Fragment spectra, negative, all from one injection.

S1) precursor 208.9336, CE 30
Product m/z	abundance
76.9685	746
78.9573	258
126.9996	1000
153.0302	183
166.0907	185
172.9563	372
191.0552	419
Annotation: Best ion formula, uncertain: C7H4Cl3O-. This scan alone may not settle the call. Eluted at 4.9 min.

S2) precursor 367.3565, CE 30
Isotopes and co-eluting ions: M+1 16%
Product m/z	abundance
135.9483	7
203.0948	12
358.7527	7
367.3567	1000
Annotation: Best ion formula, uncertain: C24H47O2-. This scan alone may not settle the call. Eluted at 5.1 min.

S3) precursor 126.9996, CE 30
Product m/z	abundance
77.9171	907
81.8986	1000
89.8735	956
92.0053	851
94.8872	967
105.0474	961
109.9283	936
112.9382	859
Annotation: Reads as inorganic or metal-containing ion. Eluted at 5.1 min.

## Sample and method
Sample origin: Homo sapiens
Mass spectrometer: Thermo Q Exactive Plus Orbitrap
Preparation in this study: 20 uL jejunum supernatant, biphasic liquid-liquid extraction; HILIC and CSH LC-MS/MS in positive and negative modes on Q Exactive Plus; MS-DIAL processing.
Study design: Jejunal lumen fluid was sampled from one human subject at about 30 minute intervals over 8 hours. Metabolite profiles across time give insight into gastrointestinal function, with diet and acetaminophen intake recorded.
Method: CSH, negative mode
Material: jejunum lumen supernatant
Time: time point 12
Sample: factor: Time point 12
Title: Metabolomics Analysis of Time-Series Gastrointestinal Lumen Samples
